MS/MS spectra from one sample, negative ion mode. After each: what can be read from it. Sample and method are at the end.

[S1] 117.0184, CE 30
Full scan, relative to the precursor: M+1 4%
73.028 = 100 (C3H5O2- (loss of CO2))
117.018 = 33 (C4H5O4- (precursor))
99.925 = 16
99.008 = 10 (C4H3O3- (loss of H2O))
72.988 = 2
73.068 = 1
-> Likely Succinic acid, O=C(O)CCC(=O)O (C4H6O4, [M-H]-). Eluted at 11.1 min.
Chance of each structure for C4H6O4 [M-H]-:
  Succinic acid, O=C(O)CCC(=O)O (72%)
  something else (28%)

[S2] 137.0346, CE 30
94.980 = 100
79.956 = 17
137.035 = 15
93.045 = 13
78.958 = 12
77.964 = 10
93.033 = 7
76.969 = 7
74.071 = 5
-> Likely inorganic or metal-containing ion. The spectrum may be mixed. Eluted at 11.1 min.

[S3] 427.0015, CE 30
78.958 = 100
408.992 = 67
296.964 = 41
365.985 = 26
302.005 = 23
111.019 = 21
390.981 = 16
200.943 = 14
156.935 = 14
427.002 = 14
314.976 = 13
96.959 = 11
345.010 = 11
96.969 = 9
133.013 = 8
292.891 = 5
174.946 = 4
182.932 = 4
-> Likely inorganic or metal-containing ion. Eluted at 11.1 min.

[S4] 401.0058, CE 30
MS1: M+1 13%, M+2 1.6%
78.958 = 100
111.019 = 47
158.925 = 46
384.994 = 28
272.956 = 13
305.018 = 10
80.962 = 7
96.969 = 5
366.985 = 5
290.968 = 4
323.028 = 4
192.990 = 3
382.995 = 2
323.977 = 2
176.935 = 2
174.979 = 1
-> Likely inorganic or metal-containing ion. Eluted at 11.2 min.

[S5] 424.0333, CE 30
78.958 = 100 (O3P-)
134.046 = 72 (C5H4N5-)
158.924 = 61
328.045 = 21
272.957 = 15
408.017 = 14
295.968 = 7
232.924 = 6
346.056 = 5
96.969 = 5 (H2O4P-)
364.989 = 5
111.019 = 4
407.992 = 4
198.893 = 3
313.979 = 3
197.894 = 3
196.894 = 2
156.936 = 2
-> Tentative composition C11H15N5O9PS-. A better scan would help confirm this. The spectrum may be mixed. Eluted at 11.2 min.
Chance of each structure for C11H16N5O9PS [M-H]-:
  Nc1ncnc2c1ncn2C1OC(COP(=O)(O)CS(=O)(=O)O)C(O)C1O (13%)
  something else (87%)

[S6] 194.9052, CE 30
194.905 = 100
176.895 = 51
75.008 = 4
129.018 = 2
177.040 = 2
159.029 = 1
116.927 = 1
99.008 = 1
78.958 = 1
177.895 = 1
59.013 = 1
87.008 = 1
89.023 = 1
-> Likely inorganic or metal-containing ion. Eluted at 11.2 min.

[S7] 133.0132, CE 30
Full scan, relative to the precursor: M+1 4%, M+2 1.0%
115.003 = 100 (C4H3O4- (loss of H2O))
133.013 = 52 (C4H5O5- (precursor))
71.013 = 30 (C3H3O2- (loss of CH2O3))
89.023 = 8 (C3H5O3- (loss of CO2))
72.992 = 6 (C2HO3- (loss of C2H4O2))
65.086 = 2
56.009 = 1
-> Likely Malic acid, O=C(O)CC(O)C(=O)O or a close isomer (C4H6O5, [M-H]-). Eluted at 11.2 min.
Chance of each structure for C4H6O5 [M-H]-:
  Malic acid, O=C(O)CC(O)C(=O)O (36%)
  2,3-dihydroxy-4-oxobutanoic acid, O=CC(O)C(O)C(=O)O (9%)
  2,4,4-trihydroxybut-3-enoic acid, O=C(O)C(O)C=C(O)O (8%)
  3,4,4-trihydroxybut-2-enoic acid, O=C(O)C=C(O)C(O)O (4%)
  something else (43%)

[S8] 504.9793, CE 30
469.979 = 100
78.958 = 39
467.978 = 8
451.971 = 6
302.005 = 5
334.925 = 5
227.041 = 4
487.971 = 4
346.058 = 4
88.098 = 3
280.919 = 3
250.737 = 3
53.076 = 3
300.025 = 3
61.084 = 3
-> Likely inorganic or metal-containing ion. The spectrum may be mixed. Eluted at 11.2 min.

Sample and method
Organism: Mus musculus
Acquired on: Thermo Q Exactive HF-X Orbitrap
Material: Liver
Extract: acetonitrile/methanol/water 4/4/2
Treatment: fasting 18 h
Genotype: hepatic Pptc7 knockout
Method: HILIC negative mode
Data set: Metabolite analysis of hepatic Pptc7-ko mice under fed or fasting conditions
